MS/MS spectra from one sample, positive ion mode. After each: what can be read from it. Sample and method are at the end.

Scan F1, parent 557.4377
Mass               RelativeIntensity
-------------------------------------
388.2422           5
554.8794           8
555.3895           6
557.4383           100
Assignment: Composition C30H62NaO7+; not identified further. This ion alone may not settle the call. Retention 666 s.

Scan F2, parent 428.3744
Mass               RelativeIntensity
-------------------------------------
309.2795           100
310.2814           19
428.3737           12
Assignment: [M]+ of C25H50NO4; a weak lead is CCCCCCCCC=CCCCCCCCC(=O)OCC[N+](C)(CCO)CCO or something close to it. (p = 0.59). Retention 502 s.
Structure candidates for C25H50NO4 [M]+, most likely first: CCCCCCCCC=CCCCCCCCC(=O)OCC[N+](C)(CCO)CCO: 0.59 | none of these: 0.41

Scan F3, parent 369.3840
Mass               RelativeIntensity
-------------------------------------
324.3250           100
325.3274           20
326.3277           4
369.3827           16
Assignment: Likely Stearamidopropyl dimethylamine, CCCCCCCCCCCCCCCCCC(=O)NCCCN(C)C or a close isomer (C23H48N2O, [M+H]+). Class: Fatty Acyls. (p = 0.80). Retention 520 s.
Structure candidates for C23H48N2O [M+H]+, most likely first: Stearamidopropyl dimethylamine, CCCCCCCCCCCCCCCCCC(=O)NCCCN(C)C: 0.80 | none of these: 0.20

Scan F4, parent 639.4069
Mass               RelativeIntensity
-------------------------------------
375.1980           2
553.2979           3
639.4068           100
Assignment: Tentative composition C35H59O10+. A better scan would help confirm this. (p = 0.84). Retention 506 s.
Structure candidates for C35H58O10 [M+H]+, most likely first: CCCCCCC1C(=O)OC(C)C(O)C=CC=CC=CC=CC=C(C)C(O)CC(O)CC(O)CC(O)CC(O)CC(O)CC1O: 0.12 | none of these: 0.88

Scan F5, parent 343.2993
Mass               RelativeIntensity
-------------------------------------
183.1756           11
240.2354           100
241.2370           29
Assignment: Composition C19H39N2O3+; not identified further. This ion alone may not settle the call. Much of the strong signal is not assigned to this ion. Retention 376 s.

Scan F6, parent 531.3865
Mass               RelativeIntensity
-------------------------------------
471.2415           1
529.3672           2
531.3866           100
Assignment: Tentative composition C27H56NaO8+. This ion alone may not settle the call. Retention 543 s.

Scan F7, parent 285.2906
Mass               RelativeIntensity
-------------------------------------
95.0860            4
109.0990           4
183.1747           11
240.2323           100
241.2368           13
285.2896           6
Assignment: Likely N-[3-(Dimethylamino)propyl]dodecanamide, CCCCCCCCCCCC(=O)NCCCN(C)C or a close isomer (C17H36N2O, [M+H]+). (p = 0.90). Retention 382 s.
Structure candidates for C17H36N2O [M+H]+, most likely first: N-[3-(Dimethylamino)propyl]dodecanamide, CCCCCCCCCCCC(=O)NCCCN(C)C: 0.90 | none of these: 0.10

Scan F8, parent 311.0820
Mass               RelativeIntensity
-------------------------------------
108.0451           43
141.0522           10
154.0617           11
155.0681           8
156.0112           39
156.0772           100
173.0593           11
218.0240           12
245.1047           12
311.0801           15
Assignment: Likely Sulfadimethoxine, COc1cc(NS(=O)(=O)c2ccc(N)cc2)nc(OC)n1 (C12H14N4O4S, [M+H]+). Class: Benzene and substituted derivatives. (p = 0.78). Retention 288 s.
Structure candidates for C12H14N4O4S [M+H]+, most likely first: Sulfadimethoxine, COc1cc(NS(=O)(=O)c2ccc(N)cc2)nc(OC)n1: 0.78 | sulphamoprine, COc1cc(OC)nc(NS(=O)(=O)c2ccc(N)cc2)n1: 0.09 | Sulfadoxine, COc1ncnc(NS(=O)(=O)c2ccc(N)cc2)c1OC: 0.05 | none of these: 0.08

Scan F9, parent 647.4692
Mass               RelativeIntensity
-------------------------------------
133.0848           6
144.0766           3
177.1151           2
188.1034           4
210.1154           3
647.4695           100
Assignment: C33H68NaO10+; most likely C33H68O10 as [M+Na]+. No structure assigned. A better scan would help confirm this. (p = 0.72). Retention 599 s.
Structure candidates for C33H68O10 [M+Na]+, most likely first: CCCCCCCCCCCCCCCOCCOCCOCCOCCOCCOCCOCCOCCOCCO: 0.17 | CCCCCCCCCCCCOCC(C)OCC(C)OCC(C)OCCOCCOCCOCCOCCOCCO: 0.07 | CCCCCCCCCCCCCOCCOCCOCCOCCOCCOCCOCCOCCOCCOCC: 0.06 | none of these: 0.70

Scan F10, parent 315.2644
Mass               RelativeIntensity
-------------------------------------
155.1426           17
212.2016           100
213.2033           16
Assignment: Fragment formulas: 212.2016 C13H26NO+, 155.1426 C10H19O+. [M+H]+ of C17H34N2O3; best candidate, uncertain: 2-[3-(decanoylamino)propyl-dimethylazaniumyl]acetate, CCCCCCCCCC(=O)NCCC[N+](C)(C)CC(=O)[O-]. (p = 0.54). Retention 328 s.
Structure candidates for C17H34N2O3 [M+H]+, most likely first: 2-[3-(decanoylamino)propyl-dimethylazaniumyl]acetate, CCCCCCCCCC(=O)NCCC[N+](C)(C)CC(=O)[O-]: 0.54 | none of these: 0.46

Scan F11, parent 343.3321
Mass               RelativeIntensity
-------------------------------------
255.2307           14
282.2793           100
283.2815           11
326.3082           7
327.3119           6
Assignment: Assigned ions: 326.3082 C20H40NO2+, 282.2793 C18H36NO+, 255.2307 C16H31O2+. C20H43N2O2+; most likely C20H42N2O2 as [M+H]+. No structure assigned. (p = 0.99). Retention 457 s.
Structure candidates for C20H42N2O2 [M+H]+, most likely first: N-[2-(2-hydroxyethylamino)ethyl]hexadecanamide, CCCCCCCCCCCCCCCC(=O)NCCNCCO: 0.30 | CCCCCCCCCCCCCCCC(=O)N(CCN)CCO (in silico): 0.09 | none of these: 0.61

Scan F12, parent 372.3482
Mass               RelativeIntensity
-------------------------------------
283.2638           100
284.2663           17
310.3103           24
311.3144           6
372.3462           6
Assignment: C22H46NO3+; most likely C22H45NO3 as [M+H]+. No structure assigned. (p = 0.82). Retention 502 s.
Structure candidates for C22H46NO3 [M]+, most likely first: 2-hexadecanoyloxyethyl-(2-hydroxyethyl)-dimethylazanium, CCCCCCCCCCCCCCCC(=O)OCC[N+](C)(C)CCO: 0.11 | none of these: 0.89

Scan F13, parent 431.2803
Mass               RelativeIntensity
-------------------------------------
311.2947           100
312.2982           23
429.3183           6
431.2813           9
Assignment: Composition C26H39O5+; not identified further. A better scan would help confirm this. Retention 540 s.

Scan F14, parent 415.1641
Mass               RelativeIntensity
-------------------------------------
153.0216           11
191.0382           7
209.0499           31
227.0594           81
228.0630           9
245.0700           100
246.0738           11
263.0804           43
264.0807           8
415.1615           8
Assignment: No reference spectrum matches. Tentative formulas, best first: C17H27N4O6S+ 0.09. Retention 262 s.

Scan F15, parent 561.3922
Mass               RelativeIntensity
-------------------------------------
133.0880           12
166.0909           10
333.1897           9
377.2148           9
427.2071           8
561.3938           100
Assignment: Tentative composition C28H58NaO9+. A better scan would help confirm this. Retention 529 s.

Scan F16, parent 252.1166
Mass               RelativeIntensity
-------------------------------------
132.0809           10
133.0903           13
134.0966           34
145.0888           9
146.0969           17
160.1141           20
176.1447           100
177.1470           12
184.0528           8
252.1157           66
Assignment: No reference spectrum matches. Tentative formulas, best first: C12H18N3OS+ 0.31. Retention 855 s.

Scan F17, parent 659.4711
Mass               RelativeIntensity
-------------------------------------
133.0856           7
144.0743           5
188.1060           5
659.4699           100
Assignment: [M+Na]+ of C34H68O10; a weak lead is CCCCCCCCCCCCCCCCCC(=O)OCCOCCOCCOCCOCCOCCOCCOCCO or something close to it. A better scan would help confirm this. (p = 0.63). Retention 653 s.
Structure candidates for C34H68O10 [M+Na]+, most likely first: CCCCCCCCCCCCCCCCCC(=O)OCCOCCOCCOCCOCCOCCOCCOCCO: 0.63 | none of these: 0.37

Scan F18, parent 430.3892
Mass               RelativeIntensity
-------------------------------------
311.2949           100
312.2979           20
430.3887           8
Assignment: [M]+ of C25H52NO4; a weak lead is bis(2-hydroxyethyl)-methyl-(2-octadecanoyloxyethyl)azanium, CCCCCCCCCCCCCCCCCC(=O)OCC[N+](C)(CCO)CCO or something close to it. (p = 0.62). Retention 538 s.
Structure candidates, most likely first: bis(2-hydroxyethyl)-methyl-(2-octadecanoyloxyethyl)azanium, CCCCCCCCCCCCCCCCCC(=O)OCC[N+](C)(CCO)CCO as [M]+: 0.62 | 2-(2-prop-2-enoxyethoxy)ethyl octadecanoate, C=CCOCCOCCOC(=O)CCCCCCCCCCCCCCCCC as [M+NH4]+: 0.04 | 2-[2-[2-(methylamino)ethoxy]ethoxy]ethyl octadecanoate, CCCCCCCCCCCCCCCCCC(=O)OCCOCCOCCNC as [M+H]+: 0.03 | none of these: 0.31

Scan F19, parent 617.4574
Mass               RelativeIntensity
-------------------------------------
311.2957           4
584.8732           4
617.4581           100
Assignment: [M+Na]+ of C32H66O9; a weak lead is CCCCCCCCCCCCCCCCOCCOCCOCCOCCOCCOCCOCCOCCO or something close to it. This ion alone may not settle the call. (p = 0.50). Retention 604 s.

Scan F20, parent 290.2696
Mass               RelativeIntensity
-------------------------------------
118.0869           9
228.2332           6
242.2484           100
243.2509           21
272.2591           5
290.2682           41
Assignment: C16H36NO3+; most likely C16H35NO3 as [M+H]+. No structure assigned. Class: Organonitrogen compounds. (p = 0.80). Retention 387 s.
Structure candidates for C16H35NO3 [M+H]+, most likely first: N,N-bis(2-hydroxyethyl)dodecan-1-amine oxide, CCCCCCCCCCCC[N+]([O-])(CCO)CCO: 0.46 | none of these: 0.54

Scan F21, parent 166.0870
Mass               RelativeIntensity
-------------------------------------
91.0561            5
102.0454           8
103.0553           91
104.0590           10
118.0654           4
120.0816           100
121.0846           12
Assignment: [M+H]+ of C9H11NO2; a weak lead is Phenylalanine, NC(Cc1ccccc1)C(=O)O or something close to it. (p = 0.53). Retention 56 s.
Structure candidates for C9H11NO2 [M+H]+, most likely first: Phenylalanine, NC(Cc1ccccc1)C(=O)O: 0.36 | none of these: 0.64

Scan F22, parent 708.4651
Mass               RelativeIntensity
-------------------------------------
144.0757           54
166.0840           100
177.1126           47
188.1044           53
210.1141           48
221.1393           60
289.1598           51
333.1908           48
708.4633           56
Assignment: Tentative composition C34H68NaO13+. What was isolated is the M+1 isotope of that ion. (p = 0.51). Retention 499 s.

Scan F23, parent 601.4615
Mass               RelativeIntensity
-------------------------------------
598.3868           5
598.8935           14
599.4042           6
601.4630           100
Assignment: Tentative composition C32H66NaO8+. This ion alone may not settle the call. Retention 660 s.

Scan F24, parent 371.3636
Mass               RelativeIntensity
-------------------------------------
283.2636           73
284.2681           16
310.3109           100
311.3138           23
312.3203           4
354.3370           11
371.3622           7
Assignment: C22H47N2O2+; most likely C22H46N2O2 as [M+H]+. No structure assigned. (p = 0.98). Retention 500 s.
Structure candidates for C22H46N2O2 [M+H]+, most likely first: N-[2-(2-hydroxyethylamino)ethyl]octadecanamide, CCCCCCCCCCCCCCCCCC(=O)NCCNCCO: 0.30 | N-(2-aminoethyl)-N-(2-hydroxyethyl)octadecanamide, CCCCCCCCCCCCCCCCCC(=O)N(CCN)CCO: 0.03 | none of these: 0.67

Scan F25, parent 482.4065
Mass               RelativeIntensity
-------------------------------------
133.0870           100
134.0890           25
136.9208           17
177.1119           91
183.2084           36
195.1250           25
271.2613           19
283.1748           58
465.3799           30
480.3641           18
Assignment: Composition C25H56NO7+; not identified further. Class: Organooxygen compounds. A better scan would help confirm this. (p = 0.96). Retention 554 s.

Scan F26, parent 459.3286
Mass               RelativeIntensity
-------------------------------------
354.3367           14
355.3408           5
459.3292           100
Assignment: Tentative composition C25H47O7+. This ion alone may not settle the call. Retention 495 s.

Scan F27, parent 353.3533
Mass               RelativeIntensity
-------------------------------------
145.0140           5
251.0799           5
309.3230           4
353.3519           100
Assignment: Tentative composition C22H45N2O+. A better scan would help confirm this. Retention 518 s.

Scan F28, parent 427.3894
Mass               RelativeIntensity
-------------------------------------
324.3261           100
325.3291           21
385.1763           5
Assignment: [M+H]+ of C25H50N2O3; a weak lead is carboxymethyl-dimethyl-[3-(octadecanoylamino)propyl]azanium, CCCCCCCCCCCCCCCCCC(=O)NCCC[N+](C)(C)CC(=O)[O-] or something close to it. (p = 0.69). Retention 524 s.
Structure candidates for C25H50N2O3 [M+H]+, most likely first: carboxymethyl-dimethyl-[3-(octadecanoylamino)propyl]azanium, CCCCCCCCCCCCCCCCCC(=O)NCCC[N+](C)(C)CC(=O)[O-]: 0.69 | CC(C)CCCCCCCCCCCCCCC(=O)NCCC[N+](C)(C)CC(=O)[O-]: 0.06 | none of these: 0.25

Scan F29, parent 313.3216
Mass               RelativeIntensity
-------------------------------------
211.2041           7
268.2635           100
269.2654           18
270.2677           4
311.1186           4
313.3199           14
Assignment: Likely N-[3-(dimethylamino)propyl]tetradecanamide, CCCCCCCCCCCCCC(=O)NCCCN(C)C or a close isomer (C19H40N2O, [M+H]+). Class: Fatty Acyls. (p = 0.81). Retention 430 s.
Structure candidates for C19H40N2O [M+H]+, most likely first: N-[3-(dimethylamino)propyl]tetradecanamide, CCCCCCCCCCCCCC(=O)NCCCN(C)C: 0.81 | none of these: 0.19

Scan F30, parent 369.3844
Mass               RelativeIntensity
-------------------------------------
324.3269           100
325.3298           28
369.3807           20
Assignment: Likely Stearamidopropyl dimethylamine, CCCCCCCCCCCCCCCCCC(=O)NCCCN(C)C or a close isomer (C23H48N2O, [M+H]+). (p = 0.80). Retention 521 s.
Structure candidates for C23H48N2O [M+H]+, most likely first: Stearamidopropyl dimethylamine, CCCCCCCCCCCCCCCCCC(=O)NCCCN(C)C: 0.80 | none of these: 0.20

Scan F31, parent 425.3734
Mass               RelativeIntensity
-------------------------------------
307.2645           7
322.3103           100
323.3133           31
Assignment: Likely CCCCCCCCC=CCCCCCCCC(=O)NCCC[N+](C)(C)CC(=O)[O-] or a close isomer (C25H48N2O3, [M+H]+). Class: Carboxylic acids and derivatives. (p = 0.71). Retention 481 s.
Structure candidates for C25H48N2O3 [M+H]+, most likely first: CCCCCCCCC=CCCCCCCCC(=O)NCCC[N+](C)(C)CC(=O)[O-]: 0.71 | none of these: 0.29

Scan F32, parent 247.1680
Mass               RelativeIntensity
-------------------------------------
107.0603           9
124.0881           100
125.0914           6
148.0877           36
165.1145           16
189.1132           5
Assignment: Tentative composition C12H19N6+. (p = 0.74). Retention 855 s.

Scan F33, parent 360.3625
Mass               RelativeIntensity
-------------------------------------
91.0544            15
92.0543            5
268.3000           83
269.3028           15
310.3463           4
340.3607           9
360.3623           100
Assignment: Likely Cetalkonium, CCCCCCCCCCCCCCCC[N+](C)(C)Cc1ccccc1 or a close isomer (C25H46N, [M]+). (p = 0.83). Retention 550 s.
Structure candidates for C25H46N [M]+, most likely first: Cetalkonium, CCCCCCCCCCCCCCCC[N+](C)(C)Cc1ccccc1: 0.83 | none of these: 0.17

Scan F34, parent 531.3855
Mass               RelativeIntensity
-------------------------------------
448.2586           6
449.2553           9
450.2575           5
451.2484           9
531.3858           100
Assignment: Composition C27H56NaO8+; not identified further. This ion alone may not settle the call. Retention 545 s.

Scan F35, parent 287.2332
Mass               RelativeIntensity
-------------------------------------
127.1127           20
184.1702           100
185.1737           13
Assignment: Likely carboxymethyl-dimethyl-[3-(octanoylamino)propyl]azanium, CCCCCCCC(=O)NCCC[N+](C)(C)CC(=O)[O-] (C15H30N2O3, [M+H]+). (p = 0.82). Retention 270 s.
Structure candidates for C15H30N2O3 [M+H]+, most likely first: carboxymethyl-dimethyl-[3-(octanoylamino)propyl]azanium, CCCCCCCC(=O)NCCC[N+](C)(C)CC(=O)[O-]: 0.82 | none of these: 0.18

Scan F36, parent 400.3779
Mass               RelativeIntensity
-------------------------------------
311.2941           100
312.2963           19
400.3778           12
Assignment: [M]+ of C24H50NO3; a weak lead is 2-hydroxyethyl-dimethyl-(2-octadecanoyloxyethyl)azanium, CCCCCCCCCCCCCCCCCC(=O)OCC[N+](C)(C)CCO or something close to it. (p = 0.59). Retention 548 s.
Structure candidates for C24H50NO3 [M]+, most likely first: 2-hydroxyethyl-dimethyl-(2-octadecanoyloxyethyl)azanium, CCCCCCCCCCCCCCCCCC(=O)OCC[N+](C)(C)CCO: 0.59 | none of these: 0.41

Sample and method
Species named by the depositors: Homo sapiens
MS platform: maXis
Run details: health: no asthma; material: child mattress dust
Data set: Mattress Dust
MassIVE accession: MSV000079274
